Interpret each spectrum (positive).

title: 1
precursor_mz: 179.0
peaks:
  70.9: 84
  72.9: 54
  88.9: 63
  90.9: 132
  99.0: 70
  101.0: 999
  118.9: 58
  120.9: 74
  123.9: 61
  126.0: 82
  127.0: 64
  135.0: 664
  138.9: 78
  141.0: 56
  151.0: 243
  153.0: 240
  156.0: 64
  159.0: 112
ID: Best ion formula, uncertain: C4H12NaO2S2+. Another ion of the same compound would help confirm this. Retention time: 35 s.

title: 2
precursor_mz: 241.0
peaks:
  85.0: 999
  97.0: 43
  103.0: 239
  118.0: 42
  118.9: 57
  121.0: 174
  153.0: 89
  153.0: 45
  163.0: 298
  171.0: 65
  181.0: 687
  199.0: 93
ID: Likely inorganic or metal-containing ion. Retention time: 58 s.

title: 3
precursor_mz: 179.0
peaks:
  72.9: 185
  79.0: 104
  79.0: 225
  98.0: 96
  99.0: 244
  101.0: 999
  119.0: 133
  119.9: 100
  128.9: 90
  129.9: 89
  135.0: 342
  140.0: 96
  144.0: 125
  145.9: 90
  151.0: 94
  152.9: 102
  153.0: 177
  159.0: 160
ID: Likely inorganic or metal-containing ion. This scan alone may not settle the call. Retention time: 58 s.

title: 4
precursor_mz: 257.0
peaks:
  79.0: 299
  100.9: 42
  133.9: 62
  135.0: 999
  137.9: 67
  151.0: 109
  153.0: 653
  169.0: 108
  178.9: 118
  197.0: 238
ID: Likely inorganic or metal-containing ion. Retention time: 68 s.

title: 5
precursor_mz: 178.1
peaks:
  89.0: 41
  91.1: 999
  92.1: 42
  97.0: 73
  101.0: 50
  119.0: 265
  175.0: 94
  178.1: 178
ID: Best ion formula, uncertain: C11H16NO+. This scan alone may not settle the call. Retention time: 96 s.

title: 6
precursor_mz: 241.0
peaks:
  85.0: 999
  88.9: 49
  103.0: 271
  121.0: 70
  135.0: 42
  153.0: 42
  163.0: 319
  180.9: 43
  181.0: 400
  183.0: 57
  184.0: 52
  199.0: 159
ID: Likely inorganic or metal-containing ion. Retention time: 102 s.

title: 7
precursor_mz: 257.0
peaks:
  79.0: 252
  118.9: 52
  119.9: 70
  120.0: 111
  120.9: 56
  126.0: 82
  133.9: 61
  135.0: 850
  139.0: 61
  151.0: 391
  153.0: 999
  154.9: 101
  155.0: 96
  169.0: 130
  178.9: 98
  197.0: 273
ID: Likely inorganic or metal-containing ion. Retention time: 124 s.

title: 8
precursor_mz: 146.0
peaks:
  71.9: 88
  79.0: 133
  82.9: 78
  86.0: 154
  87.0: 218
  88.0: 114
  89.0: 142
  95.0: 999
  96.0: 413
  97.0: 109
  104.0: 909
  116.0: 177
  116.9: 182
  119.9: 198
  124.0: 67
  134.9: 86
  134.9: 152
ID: Likely inorganic or metal-containing ion. This scan alone may not settle the call. Retention time: 140 s.

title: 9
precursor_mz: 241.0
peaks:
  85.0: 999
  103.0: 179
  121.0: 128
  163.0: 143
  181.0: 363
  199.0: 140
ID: Likely inorganic or metal-containing ion. This scan alone may not settle the call. Retention time: 169 s.

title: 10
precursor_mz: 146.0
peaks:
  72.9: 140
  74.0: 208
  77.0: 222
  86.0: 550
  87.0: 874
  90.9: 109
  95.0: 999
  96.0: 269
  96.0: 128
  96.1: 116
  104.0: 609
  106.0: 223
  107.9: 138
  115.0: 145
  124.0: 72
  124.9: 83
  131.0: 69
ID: Likely inorganic or metal-containing ion. This scan alone may not settle the call. Retention time: 189 s.

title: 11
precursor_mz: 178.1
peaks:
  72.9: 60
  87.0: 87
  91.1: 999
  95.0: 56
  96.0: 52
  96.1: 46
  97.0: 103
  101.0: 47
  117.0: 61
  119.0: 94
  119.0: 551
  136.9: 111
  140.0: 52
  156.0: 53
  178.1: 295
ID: Best ion formula, uncertain: C11H16NO+. Retention time: 193 s.

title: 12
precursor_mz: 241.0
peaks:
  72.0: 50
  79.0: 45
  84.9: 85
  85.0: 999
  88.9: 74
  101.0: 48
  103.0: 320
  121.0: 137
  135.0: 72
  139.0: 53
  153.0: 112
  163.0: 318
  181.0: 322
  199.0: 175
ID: Likely inorganic or metal-containing ion. Retention time: 209 s.

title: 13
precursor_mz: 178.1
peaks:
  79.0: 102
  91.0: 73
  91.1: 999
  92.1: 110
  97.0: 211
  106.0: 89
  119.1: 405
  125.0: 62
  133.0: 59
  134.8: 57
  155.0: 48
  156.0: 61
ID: Best ion formula, uncertain: C11H16NO+. This scan alone may not settle the call. Retention time: 219 s.

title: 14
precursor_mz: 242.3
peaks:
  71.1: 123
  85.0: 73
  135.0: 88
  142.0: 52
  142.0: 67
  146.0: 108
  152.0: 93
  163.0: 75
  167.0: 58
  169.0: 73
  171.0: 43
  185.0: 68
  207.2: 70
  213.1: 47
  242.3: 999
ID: Best ion formula, uncertain: C16H36N+. Retention time: 230 s.

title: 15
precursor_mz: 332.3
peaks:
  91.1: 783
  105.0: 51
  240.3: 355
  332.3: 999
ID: [M]+ of C23H42N; probably Benzyl-dimethyl-tetradecylammonium, CCCCCCCCCCCCCC[N+](C)(C)Cc1ccccc1 or a near isomer. This scan alone may not settle the call. Retention time: 237 s.
Chance of each structure: Benzyl-dimethyl-tetradecylammonium, CCCCCCCCCCCCCC[N+](C)(C)Cc1ccccc1 as [M]+, p=0.42; Piptamine(antibiotic), CCCCCCCCCCCCCCCN(C)Cc1ccccc1 as [M+H]+, p=0.06; N-benzylhexadecan-1-amine, CCCCCCCCCCCCCCCCNCc1ccccc1 as [M+H]+, p=0.05; none of these, p=0.47

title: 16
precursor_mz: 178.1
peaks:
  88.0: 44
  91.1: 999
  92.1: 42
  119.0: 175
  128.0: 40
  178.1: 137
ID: The ion is C11H16NO+. This scan alone may not settle the call. Retention time: 243 s.
Chance of each structure for C11H16NO [M]+: (2-formylphenyl)methyl-trimethylazanium, C[N+](C)(C)Cc1ccccc1C=O, p=0.31; (4-formylphenyl)methyl-trimethylazanium, C[N+](C)(C)Cc1ccc(C=O)cc1, p=0.20; trimethyl-(2-oxo-1-phenylethyl)azanium, C[N+](C)(C)C(C=O)c1ccccc1, p=0.04; trimethyl(phenacyl)azanium, C[N+](C)(C)CC(=O)c1ccccc1, p=0.04; none of these, p=0.41

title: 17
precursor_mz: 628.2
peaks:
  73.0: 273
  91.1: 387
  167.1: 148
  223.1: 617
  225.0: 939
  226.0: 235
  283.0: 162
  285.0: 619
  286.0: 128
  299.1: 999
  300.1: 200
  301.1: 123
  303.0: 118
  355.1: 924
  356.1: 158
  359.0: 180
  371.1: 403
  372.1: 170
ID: Likely siloxane background ion. Retention time: 305 s.

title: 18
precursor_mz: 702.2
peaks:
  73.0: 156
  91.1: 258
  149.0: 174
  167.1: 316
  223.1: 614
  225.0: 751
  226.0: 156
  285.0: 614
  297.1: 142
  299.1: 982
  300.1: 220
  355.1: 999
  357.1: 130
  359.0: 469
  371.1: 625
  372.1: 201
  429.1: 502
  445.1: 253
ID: Likely siloxane background ion. Retention time: 323 s.

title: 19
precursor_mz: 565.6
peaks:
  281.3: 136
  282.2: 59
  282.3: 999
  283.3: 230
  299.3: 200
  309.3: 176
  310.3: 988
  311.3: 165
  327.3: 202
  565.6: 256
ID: [M+H]+ of C36H72N2O2; probably N-[2-(hexadecanoylamino)ethyl]octadecanamide, CCCCCCCCCCCCCCCCCC(=O)NCCNC(=O)CCCCCCCCCCCCCCC or a near isomer. Likely class: Fatty Acyls. Retention time: 336 s.
Chance of each structure for C36H72N2O2 [M+H]+: N-[2-(hexadecanoylamino)ethyl]octadecanamide, CCCCCCCCCCCCCCCCCC(=O)NCCNC(=O)CCCCCCCCCCCCCCC, p=0.73; none of these, p=0.27

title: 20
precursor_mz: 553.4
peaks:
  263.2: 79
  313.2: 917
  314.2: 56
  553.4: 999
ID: C30H58NaO5S+; most likely C30H58O5S as [M+Na]+. No structure assigned. Retention time: 349 s.
Chance of each structure for C30H58O5S [M+Na]+: Didodecyl 3,3'-sulphinylbispropionate, CCCCCCCCCCCCOC(=O)CC[S+]([O-])CCC(=O)OCCCCCCCCCCCC, p=0.37; none of these, p=0.63

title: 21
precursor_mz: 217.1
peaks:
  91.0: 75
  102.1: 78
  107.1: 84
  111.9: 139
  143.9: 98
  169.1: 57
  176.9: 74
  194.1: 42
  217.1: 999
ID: Likely inorganic or metal-containing ion. This scan alone may not settle the call. Retention time: 369 s.

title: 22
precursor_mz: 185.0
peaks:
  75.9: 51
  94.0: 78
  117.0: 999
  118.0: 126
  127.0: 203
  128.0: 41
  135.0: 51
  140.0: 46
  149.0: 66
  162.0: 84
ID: Likely inorganic or metal-containing ion. Retention time: 422 s.

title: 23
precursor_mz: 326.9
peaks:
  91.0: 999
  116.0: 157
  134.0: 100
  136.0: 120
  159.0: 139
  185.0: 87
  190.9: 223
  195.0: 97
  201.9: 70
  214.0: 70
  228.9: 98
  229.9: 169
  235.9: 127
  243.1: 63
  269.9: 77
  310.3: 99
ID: Likely salt cluster ion: C2H6O6Cl2Na4K+. This scan alone may not settle the call. Retention time: 429 s.

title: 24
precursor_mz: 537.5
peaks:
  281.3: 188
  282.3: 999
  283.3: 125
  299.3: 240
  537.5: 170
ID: [M+H]+ of C34H68N2O2; a weak lead is N-[2-(hexadecanoylamino)ethyl]hexadecanamide, CCCCCCCCCCCCCCCC(=O)NCCNC(=O)CCCCCCCCCCCCCCC or something close to it. Likely class: Fatty Acyls. Retention time: 433 s.
Chance of each structure for C34H68N2O2 [M+H]+: N-[2-(hexadecanoylamino)ethyl]hexadecanamide, CCCCCCCCCCCCCCCC(=O)NCCNC(=O)CCCCCCCCCCCCCCC, p=0.68; none of these, p=0.32

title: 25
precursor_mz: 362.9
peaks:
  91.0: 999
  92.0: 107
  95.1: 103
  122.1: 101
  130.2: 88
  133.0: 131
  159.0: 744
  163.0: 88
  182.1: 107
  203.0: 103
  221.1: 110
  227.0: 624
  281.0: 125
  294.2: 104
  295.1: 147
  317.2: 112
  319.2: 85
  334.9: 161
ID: Likely inorganic or metal-containing ion. This scan alone may not settle the call. Retention time: 437 s.

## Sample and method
Acquired on: Maxis II HD Bruker q-TOF
Sample metadata: run type: blank
Project: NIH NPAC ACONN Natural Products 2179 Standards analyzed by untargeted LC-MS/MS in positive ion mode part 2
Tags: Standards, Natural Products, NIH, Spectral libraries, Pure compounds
